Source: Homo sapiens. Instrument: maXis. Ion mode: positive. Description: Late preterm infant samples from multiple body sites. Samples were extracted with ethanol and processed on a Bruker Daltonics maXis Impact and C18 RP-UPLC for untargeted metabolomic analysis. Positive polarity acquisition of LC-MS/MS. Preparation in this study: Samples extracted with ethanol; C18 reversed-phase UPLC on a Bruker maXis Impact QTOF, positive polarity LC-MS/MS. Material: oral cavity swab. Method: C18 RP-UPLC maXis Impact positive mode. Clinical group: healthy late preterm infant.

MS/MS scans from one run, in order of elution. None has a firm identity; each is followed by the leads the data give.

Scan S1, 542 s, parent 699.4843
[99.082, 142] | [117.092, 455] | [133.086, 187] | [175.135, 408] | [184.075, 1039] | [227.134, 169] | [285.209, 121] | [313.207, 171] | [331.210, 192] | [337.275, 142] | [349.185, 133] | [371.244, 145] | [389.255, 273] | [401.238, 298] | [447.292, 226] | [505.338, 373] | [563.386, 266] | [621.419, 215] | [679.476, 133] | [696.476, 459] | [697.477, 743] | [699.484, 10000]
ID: Neutral losses: HF to 679.476. Small ions: 99.082 C6H11O+.

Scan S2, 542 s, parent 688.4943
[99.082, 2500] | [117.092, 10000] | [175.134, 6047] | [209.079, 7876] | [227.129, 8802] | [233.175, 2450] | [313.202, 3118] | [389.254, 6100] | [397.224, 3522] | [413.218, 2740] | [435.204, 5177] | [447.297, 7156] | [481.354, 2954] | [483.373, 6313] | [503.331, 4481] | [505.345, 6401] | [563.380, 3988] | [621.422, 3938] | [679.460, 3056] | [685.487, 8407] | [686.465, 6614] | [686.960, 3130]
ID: Small ions: 99.082 C6H11O+.

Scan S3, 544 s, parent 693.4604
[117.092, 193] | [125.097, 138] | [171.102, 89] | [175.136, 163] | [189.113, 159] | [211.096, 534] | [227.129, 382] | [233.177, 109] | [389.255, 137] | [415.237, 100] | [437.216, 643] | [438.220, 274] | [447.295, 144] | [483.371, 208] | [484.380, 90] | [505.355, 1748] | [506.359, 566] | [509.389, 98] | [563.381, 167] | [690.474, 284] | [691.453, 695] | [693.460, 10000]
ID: Tentative composition C37H66NaO10+.
Peaks:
  117.092 C6H13O2+
  125.097 C8H13O+
  171.102 C9H15O3+
  189.113 C9H17O4+
  227.129 C12H19O4+
  233.177 C12H25O4+
  415.237 C21H35O8+
  437.216 C21H34NaO8+
  509.389 C30H53O6+
  693.460 C37H66NaO10+ (precursor)

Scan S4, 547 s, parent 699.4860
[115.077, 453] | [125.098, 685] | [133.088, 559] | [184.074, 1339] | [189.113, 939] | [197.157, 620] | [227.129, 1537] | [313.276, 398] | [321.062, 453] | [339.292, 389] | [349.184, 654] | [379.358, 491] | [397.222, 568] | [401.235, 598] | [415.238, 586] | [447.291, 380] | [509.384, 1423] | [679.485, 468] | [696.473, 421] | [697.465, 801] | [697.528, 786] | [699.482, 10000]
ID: Neutral losses: HF to 679.485. Small ions: 125.098 C8H13O+.

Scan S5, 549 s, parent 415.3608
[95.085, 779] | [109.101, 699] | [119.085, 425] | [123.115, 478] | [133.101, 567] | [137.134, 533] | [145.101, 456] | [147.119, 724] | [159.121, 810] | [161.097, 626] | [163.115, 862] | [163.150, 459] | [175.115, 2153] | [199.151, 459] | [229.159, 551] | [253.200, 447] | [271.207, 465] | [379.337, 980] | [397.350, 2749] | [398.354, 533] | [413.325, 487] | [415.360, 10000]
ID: Ion C28H47O2+, likely [M+H]+ of C28H46O2; structure open.
Candidates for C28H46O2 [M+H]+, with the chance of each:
  CC(C)C(C)CCC(C)C1CCC2C3C(C=O)=C4CC(O)CCC4(C)C3CCC12C, p=17%
  7-Ketocampesterol, CC(C)C(C)CCC(C)C1CCC2C3C(=O)C=C4CC(O)CCC4(C)C3CCC12C, p=12%
  CCC(CCCC1CCC2C3C(=O)C=C4CC(O)CCC4(C)C3CCC12C)C(C)C, p=3%
  other, p=68%
Peaks:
  95.085 C7H11+
  109.101 C8H13+
  119.085 C9H11+
  123.115 C9H15+
  133.101 C10H13+
  137.134 C10H17+
  145.101 C11H13+
  161.097 C11H13O+
  163.150 C12H19+
  229.159 C16H21O+
  271.207 C19H27O+
  379.337 C28H43+
  397.350 C28H45O+
  415.360 C28H47O2+ (precursor)

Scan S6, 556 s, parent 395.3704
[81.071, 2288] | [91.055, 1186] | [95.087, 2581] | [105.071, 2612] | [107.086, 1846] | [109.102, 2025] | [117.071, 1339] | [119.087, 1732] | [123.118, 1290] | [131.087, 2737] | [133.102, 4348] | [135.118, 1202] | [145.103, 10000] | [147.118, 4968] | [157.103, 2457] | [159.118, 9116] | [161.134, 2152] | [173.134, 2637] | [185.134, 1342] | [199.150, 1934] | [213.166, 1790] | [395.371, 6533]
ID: Ion C29H47+, likely [M+H-2H2O]+ of C29H50O2; structure open.
Peaks:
  81.071 C6H9+
  91.055 C7H7+
  95.087 C7H11+
  105.071 C8H9+
  107.086 C8H11+
  109.102 C8H13+
  117.071 C9H9+
  119.087 C9H11+
  123.118 C9H15+
  131.087 C10H11+
  133.102 C10H13+
  135.118 C10H15+
  145.103 C11H13+
  147.118 C11H15+
  157.103 C12H13+
  159.118 C12H15+
  161.134 C12H17+
  173.134 C13H17+
  185.134 C14H17+
  199.150 C15H19+
  213.166 C16H21+
  395.371 C29H47+ (precursor)

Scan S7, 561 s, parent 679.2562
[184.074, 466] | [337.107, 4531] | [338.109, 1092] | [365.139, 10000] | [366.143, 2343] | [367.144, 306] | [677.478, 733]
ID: Tentative formulas, best first: C33H43O15+ (81% of fragment height); C31H44NaO15+ (81% of fragment height); C40H39O10+ (81% of fragment height).

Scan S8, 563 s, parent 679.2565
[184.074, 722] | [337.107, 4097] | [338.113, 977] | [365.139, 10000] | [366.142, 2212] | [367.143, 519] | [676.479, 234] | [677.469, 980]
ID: Tentative formulas, best first: C40H39O10+ (84% of fragment height).

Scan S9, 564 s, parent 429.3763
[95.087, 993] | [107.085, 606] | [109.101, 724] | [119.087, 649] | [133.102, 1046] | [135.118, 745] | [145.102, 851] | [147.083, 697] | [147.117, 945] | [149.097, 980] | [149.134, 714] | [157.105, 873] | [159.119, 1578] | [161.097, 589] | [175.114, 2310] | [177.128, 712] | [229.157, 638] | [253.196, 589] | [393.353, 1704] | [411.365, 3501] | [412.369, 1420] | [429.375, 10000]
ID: [M+H]+ of C29H48O2; a weak lead is CCC(CCC(C)C1CCC2C3C(=O)C=C4CC(O)CCC4(C)C3CCC12C)C(C)C or something close to it.
Candidates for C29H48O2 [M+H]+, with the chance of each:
  CCC(CCC(C)C1CCC2C3C(=O)C=C4CC(O)CCC4(C)C3CCC12C)C(C)C, p=24%
  6alpha-hydroxystigmast-4-en-3-one, CCC(CCC(C)C1CCC2C3CC(O)C4=CC(=O)CCC4(C)C3CCC12C)C(C)C, p=10%
  CCC(CCC(C)C1CCC2C3C(C=O)=C4CC(O)CCC4(C)C3CCC12C)C(C)C, p=5%
  other, p=61%
Peaks:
  95.087 C7H11+
  107.085 C8H11+
  109.101 C8H13+
  119.087 C9H11+
  133.102 C10H13+
  135.118 C10H15+
  145.102 C11H13+
  147.117 C11H15+
  149.097 C10H13O+
  149.134 C11H17+
  159.119 C12H15+
  161.097 C11H13O+
  175.114 C12H15O+
  177.128 C12H17O+
  229.157 C16H21O+
  393.353 C29H45+
  411.365 C29H47O+
  429.375 C29H49O2+ (precursor)

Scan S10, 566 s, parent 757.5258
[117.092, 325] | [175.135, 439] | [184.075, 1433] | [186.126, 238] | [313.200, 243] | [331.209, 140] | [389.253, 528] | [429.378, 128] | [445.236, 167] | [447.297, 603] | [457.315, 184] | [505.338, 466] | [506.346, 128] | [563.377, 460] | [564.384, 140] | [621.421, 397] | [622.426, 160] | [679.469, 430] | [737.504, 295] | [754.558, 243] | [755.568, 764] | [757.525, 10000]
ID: Tentative composition C42H75N2NaO6P+. Another ion of the same compound would help confirm this.
Peaks:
  117.092 C6H13O2+
  186.126 C11H17NNa+
  757.525 C42H75N2NaO6P+ (precursor)

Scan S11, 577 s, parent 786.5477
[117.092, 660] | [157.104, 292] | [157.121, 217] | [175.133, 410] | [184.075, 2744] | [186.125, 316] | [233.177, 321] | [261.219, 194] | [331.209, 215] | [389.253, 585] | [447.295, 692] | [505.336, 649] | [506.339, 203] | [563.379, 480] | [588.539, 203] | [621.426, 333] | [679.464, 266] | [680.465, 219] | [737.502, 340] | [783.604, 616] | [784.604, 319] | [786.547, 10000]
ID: Tentative composition C44H78NNaO7P+. Another ion of the same compound would help confirm this.
Peaks:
  117.092 C6H13O2+
  157.121 C9H17O2+
  175.133 C9H19O3+
  186.125 C11H17NNa+
  233.177 C12H25O4+
  786.547 C44H78NNaO7P+ (precursor)

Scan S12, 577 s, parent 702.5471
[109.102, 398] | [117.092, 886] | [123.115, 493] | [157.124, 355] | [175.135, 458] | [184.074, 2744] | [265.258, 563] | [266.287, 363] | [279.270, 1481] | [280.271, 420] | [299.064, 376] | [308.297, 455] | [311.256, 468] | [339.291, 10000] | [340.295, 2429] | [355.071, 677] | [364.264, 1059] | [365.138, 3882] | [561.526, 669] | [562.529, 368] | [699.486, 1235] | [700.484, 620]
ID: Ion formula C39H77NO7P+; adduct and structure open. This scan alone may not settle the call.
Peaks:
  117.092 C6H13O2+
  279.270 C19H35O+
  308.297 C20H38NO+
  311.256 C19H35O3+
  339.291 C21H39O3+
  561.526 C37H69O3+

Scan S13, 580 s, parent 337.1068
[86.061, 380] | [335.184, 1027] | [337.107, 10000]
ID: Tentative composition C18H18NaO5+. This scan alone may not settle the call.

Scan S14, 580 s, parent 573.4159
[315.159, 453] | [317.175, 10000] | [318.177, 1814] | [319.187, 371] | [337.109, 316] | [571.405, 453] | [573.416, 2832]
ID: Ion C33H58NaO6+, likely [M+Na]+ of C33H58O6; structure open.
Peaks:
  317.175 C17H26NaO4+
  573.416 C33H58NaO6+ (precursor)

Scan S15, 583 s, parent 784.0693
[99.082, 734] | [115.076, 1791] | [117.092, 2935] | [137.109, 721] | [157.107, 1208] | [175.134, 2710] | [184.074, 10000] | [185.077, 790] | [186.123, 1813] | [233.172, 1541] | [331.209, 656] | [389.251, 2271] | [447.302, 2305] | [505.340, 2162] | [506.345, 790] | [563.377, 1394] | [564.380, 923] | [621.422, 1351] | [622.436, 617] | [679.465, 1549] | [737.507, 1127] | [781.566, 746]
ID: Small ions: 137.109 C8H13N2+.

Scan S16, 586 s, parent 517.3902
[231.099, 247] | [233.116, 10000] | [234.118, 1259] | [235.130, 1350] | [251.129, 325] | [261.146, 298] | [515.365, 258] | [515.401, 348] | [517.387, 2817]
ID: Ion C30H54NaO5+, likely [M+Na]+ of C30H54O5; structure open. This scan alone may not settle the call.

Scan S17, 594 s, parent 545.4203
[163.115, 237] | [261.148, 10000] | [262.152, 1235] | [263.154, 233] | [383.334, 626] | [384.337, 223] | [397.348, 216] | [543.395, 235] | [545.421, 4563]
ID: Ion C32H58NaO5+, likely [M+Na]+ of C32H58O5; structure open.
Candidates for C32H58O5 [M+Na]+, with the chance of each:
  CCCCCCCCCCCCCCCCCC(=O)OC1CCC(C)C23OC(C)C(CC(O)C12C)C3O (in silico), p=4%
  CCCCCCCCCCCCCCCCCC(=O)OC1CCC(O)C2CC(=O)OC(C)CCCCC12 (in silico), p=3%
  CCCCCCCCCCCCCCCCCOC1OC2OC3(C)CCC4C(C)CCC(C1C)C24OO3 (in silico), p=3%
  other, p=90%

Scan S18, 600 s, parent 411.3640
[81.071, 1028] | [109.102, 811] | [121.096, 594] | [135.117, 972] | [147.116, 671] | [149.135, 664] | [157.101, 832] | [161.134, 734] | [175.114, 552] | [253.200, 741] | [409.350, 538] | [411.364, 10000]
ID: Tentative composition C29H47O+. This scan alone may not settle the call.
Candidates, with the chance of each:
  Calysterol, CC(C)C1=C(CC(C)C2CCC3C4CC=C5CC(O)CCC5(C)C4CCC23C)C1C as [M+H]+, p=21%
  CCC(CCC(C)C1CC(O)C2C3C(O)C=C4CC(O)CCC4(C)C3CCC12C)C(C)C as [M+H-2H2O]+, p=8%
  other, p=71%
Peaks:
  81.071 C6H9+
  109.102 C8H13+
  135.117 C10H15+
  147.116 C11H15+
  157.101 C12H13+
  161.134 C12H17+
  411.364 C29H47O+ (precursor)

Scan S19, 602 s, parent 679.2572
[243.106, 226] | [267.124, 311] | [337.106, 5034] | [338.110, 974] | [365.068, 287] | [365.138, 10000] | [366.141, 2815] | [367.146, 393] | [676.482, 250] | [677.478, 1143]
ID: Tentative formulas, best first: C33H43O15+ (82% of fragment height); C31H44NaO15+ (82% of fragment height).

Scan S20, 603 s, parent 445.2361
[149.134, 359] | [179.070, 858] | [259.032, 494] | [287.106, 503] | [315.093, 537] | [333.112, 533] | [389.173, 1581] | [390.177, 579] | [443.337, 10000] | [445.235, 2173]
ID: Tentative composition C20H39NaO7P+. Much of the strong signal is not assigned to this ion.

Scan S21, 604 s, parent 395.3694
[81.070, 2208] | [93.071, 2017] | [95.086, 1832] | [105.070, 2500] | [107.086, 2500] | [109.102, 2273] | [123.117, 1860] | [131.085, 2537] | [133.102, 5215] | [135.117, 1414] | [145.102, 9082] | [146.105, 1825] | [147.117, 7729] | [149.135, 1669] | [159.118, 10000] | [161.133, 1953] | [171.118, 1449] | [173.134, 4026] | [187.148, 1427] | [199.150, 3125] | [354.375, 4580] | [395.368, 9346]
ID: Tentative composition C29H47+.
Candidates, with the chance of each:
  Ikshusterol, CCC(CCC(C)C1CCC2C3C(O)C=C4CC(O)CCC4(C)C3CCC12C)C(C)C as [M+H-2H2O]+, p=19%
  Stigmast-4-ene-3,6-diol, CCC(CCC(C)C1CCC2C3CC(O)C4=CC(O)CCC4(C)C3CCC12C)C(C)C as [M+H-2H2O]+, p=4%
  CCC(CCC(C)C1CCC2C3C=CC4=CC=CCC4(C)C3CCC12C)C(C)C as [M+H]+, p=4%
  other, p=73%
Peaks:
  81.070 C6H9+
  93.071 C7H9+
  95.086 C7H11+
  105.070 C8H9+
  107.086 C8H11+
  109.102 C8H13+
  123.117 C9H15+
  131.085 C10H11+
  133.102 C10H13+
  135.117 C10H15+
  145.102 C11H13+
  147.117 C11H15+
  149.135 C11H17+
  159.118 C12H15+
  161.133 C12H17+
  171.118 C13H15+
  173.134 C13H17+
  187.148 C14H19+
  199.150 C15H19+
  395.368 C29H47+ (precursor)

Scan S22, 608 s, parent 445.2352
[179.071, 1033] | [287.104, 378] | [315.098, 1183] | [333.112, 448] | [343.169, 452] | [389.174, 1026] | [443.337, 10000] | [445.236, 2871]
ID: Tentative composition C20H39NaO7P+. Much of the strong signal is not assigned to this ion.
